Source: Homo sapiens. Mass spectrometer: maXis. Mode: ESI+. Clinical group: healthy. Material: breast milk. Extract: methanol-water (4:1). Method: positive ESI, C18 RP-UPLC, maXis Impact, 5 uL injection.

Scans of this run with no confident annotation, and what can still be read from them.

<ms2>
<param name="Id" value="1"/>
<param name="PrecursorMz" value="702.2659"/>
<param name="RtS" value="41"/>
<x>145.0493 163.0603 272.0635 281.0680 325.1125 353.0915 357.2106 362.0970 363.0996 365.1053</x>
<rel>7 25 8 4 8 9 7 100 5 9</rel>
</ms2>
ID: Low-mass fragments fit 163.0603 C6H11O5+, 145.0493 C6H9O4+. Commonly read as 163.0603 (hexose oxonium), though other structures fit. No formula scored well. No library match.

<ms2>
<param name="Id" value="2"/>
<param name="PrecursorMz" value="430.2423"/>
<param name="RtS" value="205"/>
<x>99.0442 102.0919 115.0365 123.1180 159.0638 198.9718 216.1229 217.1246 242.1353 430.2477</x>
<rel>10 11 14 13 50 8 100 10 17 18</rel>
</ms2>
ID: Tentative composition C21H36NO8+. A better scan would help confirm this. Estimated probability 0.80.
Annotated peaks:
  430.2477: C21H36NO8+ (precursor)
  216.1229: C10H18NO4+
  102.0919: C5H12NO+
  99.0442: C5H7O2+

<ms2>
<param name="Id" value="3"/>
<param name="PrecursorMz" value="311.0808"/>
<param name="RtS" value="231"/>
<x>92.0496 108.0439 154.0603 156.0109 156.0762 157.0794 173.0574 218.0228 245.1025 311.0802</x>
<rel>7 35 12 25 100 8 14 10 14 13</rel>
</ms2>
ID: Likely Sulfadimethoxine, COc1cc(NS(=O)(=O)c2ccc(N)cc2)nc(OC)n1 (C12H14N4O4S, [M+H]+). Class: Benzene and substituted derivatives. Estimated probability 0.79.
Structure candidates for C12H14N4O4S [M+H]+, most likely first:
  Sulfadimethoxine, COc1cc(NS(=O)(=O)c2ccc(N)cc2)nc(OC)n1: 0.79
  sulphamoprine, COc1cc(OC)nc(NS(=O)(=O)c2ccc(N)cc2)n1: 0.09
  Sulfadoxine, COc1ncnc(NS(=O)(=O)c2ccc(N)cc2)c1OC: 0.05
  something else: 0.07
Annotated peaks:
  311.0802: C12H15N4O4S+ (precursor)
  245.1025: C12H13N4O2+ (H2O2S lost)
  218.0228: C6H8N3O4S+ (C6H7N lost)
  173.0574: C9H7N3O+•
  156.0762: C6H10N3O2+ (C6H5NO2S lost)
  156.0109: C6H6NO2S+ (C6H9N3O2 lost)
  154.0603: C6H8N3O2+ (C6H7NO2S lost)
  108.0439: C6H6NO+
  92.0496: C6H6N+

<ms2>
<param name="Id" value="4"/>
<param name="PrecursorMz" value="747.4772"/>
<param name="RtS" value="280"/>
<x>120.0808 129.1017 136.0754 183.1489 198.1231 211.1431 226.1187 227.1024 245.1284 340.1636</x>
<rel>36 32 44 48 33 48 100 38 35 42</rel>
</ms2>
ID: Low-mass fragments fit 136.0754 C8H10NO+, 120.0808 C8H10N+. Commonly read as 136.0754 (tyrosine immonium), 120.0808 (phenylalanine immonium), though other structures fit. No formula scored well. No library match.

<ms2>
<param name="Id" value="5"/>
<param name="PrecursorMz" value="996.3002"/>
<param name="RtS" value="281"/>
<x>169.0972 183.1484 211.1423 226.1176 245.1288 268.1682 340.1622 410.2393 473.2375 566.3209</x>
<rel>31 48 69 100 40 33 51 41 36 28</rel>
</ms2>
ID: Low-mass fragments fit 169.0972 C8H13N2O2+. No formula scored well. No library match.

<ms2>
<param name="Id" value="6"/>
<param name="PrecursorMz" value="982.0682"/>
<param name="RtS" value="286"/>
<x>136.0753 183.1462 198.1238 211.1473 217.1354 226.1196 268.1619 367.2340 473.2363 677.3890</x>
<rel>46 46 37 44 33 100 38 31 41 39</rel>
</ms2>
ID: Low-mass fragments fit 136.0753 C8H10NO+. Commonly read as 136.0753 (tyrosine immonium), though other structures fit. No formula scored well. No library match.

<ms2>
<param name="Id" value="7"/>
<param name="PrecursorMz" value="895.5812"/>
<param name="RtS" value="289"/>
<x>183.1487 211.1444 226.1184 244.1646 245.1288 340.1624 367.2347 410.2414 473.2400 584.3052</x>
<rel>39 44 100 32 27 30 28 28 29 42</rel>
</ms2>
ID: No formula scored well. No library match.

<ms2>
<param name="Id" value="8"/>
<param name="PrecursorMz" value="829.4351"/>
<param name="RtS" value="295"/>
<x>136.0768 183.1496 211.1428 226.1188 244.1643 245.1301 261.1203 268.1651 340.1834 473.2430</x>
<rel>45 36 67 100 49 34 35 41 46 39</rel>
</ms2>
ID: No formula scored well. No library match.

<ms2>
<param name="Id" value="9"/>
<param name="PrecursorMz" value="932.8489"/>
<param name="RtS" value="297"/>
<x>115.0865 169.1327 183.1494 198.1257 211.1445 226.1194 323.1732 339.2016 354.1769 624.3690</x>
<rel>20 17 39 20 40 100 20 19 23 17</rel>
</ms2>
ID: Low-mass fragments fit 115.0865 C5H11N2O+. No formula scored well. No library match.

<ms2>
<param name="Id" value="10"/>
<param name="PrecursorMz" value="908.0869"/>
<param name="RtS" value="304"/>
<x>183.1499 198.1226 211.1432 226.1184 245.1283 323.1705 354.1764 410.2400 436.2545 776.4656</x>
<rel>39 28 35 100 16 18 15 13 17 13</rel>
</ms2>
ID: No formula scored well. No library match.

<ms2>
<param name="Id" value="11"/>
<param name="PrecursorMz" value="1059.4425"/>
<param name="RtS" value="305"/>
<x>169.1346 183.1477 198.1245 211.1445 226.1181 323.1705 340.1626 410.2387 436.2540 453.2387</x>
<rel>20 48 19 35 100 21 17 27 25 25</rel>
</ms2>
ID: No formula scored well. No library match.

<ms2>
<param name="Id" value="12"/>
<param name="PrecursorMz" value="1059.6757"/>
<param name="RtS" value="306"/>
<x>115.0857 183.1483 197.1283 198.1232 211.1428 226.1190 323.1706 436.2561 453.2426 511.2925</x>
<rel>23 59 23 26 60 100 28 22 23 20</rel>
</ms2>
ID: Likely formula C53H93N7O13 ([M+Na]+, ion C53H93N7NaO13+). What was isolated is the M+1 isotope of that ion. Estimated probability 0.70.

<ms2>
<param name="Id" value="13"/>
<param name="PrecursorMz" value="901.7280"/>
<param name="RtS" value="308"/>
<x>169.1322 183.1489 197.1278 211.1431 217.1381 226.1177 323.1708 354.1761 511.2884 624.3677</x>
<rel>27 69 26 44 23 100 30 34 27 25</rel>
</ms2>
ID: No formula scored well. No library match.

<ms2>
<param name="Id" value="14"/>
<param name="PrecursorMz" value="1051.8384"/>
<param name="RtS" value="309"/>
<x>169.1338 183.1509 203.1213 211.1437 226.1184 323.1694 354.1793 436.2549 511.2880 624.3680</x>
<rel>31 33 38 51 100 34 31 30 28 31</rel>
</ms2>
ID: Low-mass fragments fit 169.1338 C9H17N2O+. No formula scored well. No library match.

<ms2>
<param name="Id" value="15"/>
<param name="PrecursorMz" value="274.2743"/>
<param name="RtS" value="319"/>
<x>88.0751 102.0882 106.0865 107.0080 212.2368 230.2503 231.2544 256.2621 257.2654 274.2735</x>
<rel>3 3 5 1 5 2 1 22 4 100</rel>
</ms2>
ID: The ion is C16H36NO2+. A better scan would help confirm this.

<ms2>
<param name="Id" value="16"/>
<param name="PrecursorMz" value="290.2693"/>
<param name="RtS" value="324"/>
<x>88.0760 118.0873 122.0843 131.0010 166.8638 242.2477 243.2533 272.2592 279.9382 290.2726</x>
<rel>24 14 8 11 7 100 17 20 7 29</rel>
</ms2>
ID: Tentative composition C16H36NO3+. A better scan would help confirm this. Estimated probability 0.89.
Annotated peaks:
  272.2592: C16H34NO2+ (H2O lost)
  242.2477: C15H32NO+ (CH4O2 lost)
  88.0760: C4H10NO+

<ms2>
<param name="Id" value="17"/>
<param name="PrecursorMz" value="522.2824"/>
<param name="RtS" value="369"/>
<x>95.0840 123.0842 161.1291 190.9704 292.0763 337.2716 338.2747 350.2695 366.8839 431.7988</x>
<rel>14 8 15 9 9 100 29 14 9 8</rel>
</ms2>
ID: Tentative composition C24H45NO9P+.

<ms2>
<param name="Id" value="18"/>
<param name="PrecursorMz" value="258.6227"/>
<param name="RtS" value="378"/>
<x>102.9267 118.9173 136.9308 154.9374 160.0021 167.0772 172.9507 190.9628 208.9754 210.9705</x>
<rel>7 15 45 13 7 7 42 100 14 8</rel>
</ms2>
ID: Reads as inorganic or metal-containing ion. Estimated probability 0.80.

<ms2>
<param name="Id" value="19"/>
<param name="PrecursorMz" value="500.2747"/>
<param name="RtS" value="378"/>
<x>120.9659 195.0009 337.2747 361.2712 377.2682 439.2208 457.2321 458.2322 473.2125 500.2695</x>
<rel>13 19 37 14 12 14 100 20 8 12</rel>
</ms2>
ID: Probably LPE 18:2, C23H44NO7P, as [M+Na]+. Estimated probability 0.76.
Annotated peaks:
  500.2695: C23H44NNaO7P+ (precursor)
  457.2321: C21H39NaO7P+ (C2H5N lost)
  439.2208: C21H37NaO6P+ (C2H7NO lost)
  361.2712: C21H38NaO3+ (C2H6NO4P lost)
  337.2747: C21H37O3+ (C2H7NNaO4P lost)

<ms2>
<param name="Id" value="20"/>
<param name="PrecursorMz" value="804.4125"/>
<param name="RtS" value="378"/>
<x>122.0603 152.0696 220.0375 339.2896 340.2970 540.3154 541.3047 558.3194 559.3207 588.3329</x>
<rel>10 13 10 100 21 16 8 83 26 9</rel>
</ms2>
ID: Low-mass fragments fit 122.0603 C7H8NO+. No formula scored well. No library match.

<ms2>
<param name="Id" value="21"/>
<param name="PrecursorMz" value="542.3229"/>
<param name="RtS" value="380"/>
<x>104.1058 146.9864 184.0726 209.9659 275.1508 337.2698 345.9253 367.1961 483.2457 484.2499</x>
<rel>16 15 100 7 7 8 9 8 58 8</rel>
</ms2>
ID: A weak lead: LPC 20:5, C28H48NO7P, [M+H]+. A better scan would help confirm this. Estimated probability 0.54.
Annotated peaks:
  184.0726: C5H15NO4P+

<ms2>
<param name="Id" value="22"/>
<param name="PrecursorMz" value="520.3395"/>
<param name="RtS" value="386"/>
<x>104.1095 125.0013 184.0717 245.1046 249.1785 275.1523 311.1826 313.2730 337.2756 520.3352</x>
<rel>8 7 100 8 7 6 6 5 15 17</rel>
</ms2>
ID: The ion is C26H51NO7P+.

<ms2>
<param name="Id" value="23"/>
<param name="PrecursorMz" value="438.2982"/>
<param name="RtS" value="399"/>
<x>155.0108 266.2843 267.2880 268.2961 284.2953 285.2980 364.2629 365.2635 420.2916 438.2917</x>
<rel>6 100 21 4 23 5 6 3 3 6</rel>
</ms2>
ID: Probably LPE O-16:1, C21H44NO6P, as [M+H]+. A better scan would help confirm this. Estimated probability 0.71.
Annotated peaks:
  284.2953: C18H38NO+ (C3H7O5P lost)
  266.2843: C18H36N+ (C3H9O6P lost)
  155.0108: C3H8O5P+

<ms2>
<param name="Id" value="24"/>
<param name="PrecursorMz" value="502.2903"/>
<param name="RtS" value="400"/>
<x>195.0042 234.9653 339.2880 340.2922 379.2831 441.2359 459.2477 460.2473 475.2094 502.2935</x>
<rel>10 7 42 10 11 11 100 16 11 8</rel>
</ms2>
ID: Probably LPE 18:1, C23H46NO7P, as [M+Na]+. Estimated probability 0.76.
Annotated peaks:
  502.2935: C23H46NNaO7P+ (precursor)
  459.2477: C21H41NaO7P+ (C2H5N lost)
  339.2880: C19H40NaO3+ (C4H6NO4P lost)

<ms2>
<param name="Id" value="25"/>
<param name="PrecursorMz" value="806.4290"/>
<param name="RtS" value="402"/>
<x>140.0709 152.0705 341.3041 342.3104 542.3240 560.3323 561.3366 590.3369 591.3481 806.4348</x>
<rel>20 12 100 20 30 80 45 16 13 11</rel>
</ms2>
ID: Low-mass fragments fit 152.0705 C8H10NO2+, 140.0709 C7H10NO2+. No formula scored well. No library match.

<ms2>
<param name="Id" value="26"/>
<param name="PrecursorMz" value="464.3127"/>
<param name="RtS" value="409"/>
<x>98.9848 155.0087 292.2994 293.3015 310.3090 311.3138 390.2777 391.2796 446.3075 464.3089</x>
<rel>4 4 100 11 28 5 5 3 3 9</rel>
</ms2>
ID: A weak lead: LPE O-18:2, C23H46NO6P, [M+H]+. A better scan would help confirm this. Estimated probability 0.55.
Annotated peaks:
  464.3089: C23H47NO6P+ (precursor)
  390.2777: C20H41NO4P+ (C3H6O2 lost)
  292.2994: C20H38N+ (C3H9O6P lost)

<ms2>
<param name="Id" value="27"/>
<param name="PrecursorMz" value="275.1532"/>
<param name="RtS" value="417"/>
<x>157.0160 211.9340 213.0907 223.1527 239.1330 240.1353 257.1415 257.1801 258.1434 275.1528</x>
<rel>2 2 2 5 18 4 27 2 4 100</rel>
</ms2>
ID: Mass differences fit H2O to 257.1415, 2 H2O to 239.1330. No formula scored well. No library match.

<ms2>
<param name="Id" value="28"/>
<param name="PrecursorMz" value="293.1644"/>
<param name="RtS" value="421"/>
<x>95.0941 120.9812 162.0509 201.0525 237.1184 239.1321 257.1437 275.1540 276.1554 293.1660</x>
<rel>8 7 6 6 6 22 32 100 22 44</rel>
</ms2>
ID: Mass differences fit H2O to 275.1540, 2 H2O to 257.1437, 3 H2O to 239.1321. No formula scored well. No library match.

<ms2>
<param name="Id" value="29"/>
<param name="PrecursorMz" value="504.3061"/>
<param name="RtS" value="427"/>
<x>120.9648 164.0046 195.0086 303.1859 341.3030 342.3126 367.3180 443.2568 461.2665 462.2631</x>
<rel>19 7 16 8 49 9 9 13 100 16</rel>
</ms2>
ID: The ion is C23H48NNaO7P+. A better scan would help confirm this.

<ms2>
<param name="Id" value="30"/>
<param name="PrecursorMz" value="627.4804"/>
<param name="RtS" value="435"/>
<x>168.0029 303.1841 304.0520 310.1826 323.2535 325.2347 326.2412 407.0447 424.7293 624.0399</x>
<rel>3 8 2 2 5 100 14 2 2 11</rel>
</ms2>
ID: Tentative composition C34H68NaO8+. Estimated probability 0.76.
Annotated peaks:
  325.2347: C17H34NaO4+

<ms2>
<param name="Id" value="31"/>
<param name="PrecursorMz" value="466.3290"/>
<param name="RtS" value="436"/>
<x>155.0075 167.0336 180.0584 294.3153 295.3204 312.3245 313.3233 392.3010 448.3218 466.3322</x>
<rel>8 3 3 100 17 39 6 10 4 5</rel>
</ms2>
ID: Probably LPE O-18:1, C23H48NO6P, as [M+H]+. A better scan would help confirm this. Estimated probability 0.71.
Annotated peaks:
  466.3322: C23H49NO6P+ (precursor)
  294.3153: C20H40N+ (C3H9O6P lost)

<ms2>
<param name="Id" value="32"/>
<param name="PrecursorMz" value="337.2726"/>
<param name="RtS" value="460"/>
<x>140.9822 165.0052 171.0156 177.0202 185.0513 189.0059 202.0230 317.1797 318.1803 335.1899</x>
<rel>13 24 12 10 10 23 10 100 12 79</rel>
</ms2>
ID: Tentative composition C21H37O3+. A better scan would help confirm this. Some main peaks are unassigned, so the spectrum may be mixed.

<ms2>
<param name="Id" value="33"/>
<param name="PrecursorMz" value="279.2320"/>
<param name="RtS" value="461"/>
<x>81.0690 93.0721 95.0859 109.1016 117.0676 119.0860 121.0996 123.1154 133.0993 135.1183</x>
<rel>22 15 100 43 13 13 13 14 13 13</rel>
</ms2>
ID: The ion is C18H31O2+. A better scan would help confirm this. Estimated probability 0.98.
Annotated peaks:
  119.0860: C9H11+ (C9H20O2 lost)
  109.1016: C8H13+ (C10H18O2 lost)
  95.0859: C7H11+ (C11H20O2 lost)
  81.0690: C6H9+ (C12H22O2 lost)

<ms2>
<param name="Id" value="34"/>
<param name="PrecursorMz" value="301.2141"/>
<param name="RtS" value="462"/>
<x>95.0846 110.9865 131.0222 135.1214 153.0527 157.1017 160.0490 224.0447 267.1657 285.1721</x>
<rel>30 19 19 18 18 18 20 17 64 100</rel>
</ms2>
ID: Tentative composition C18H30NaO2+. A better scan would help confirm this. Some main peaks are unassigned, so the spectrum may be mixed.
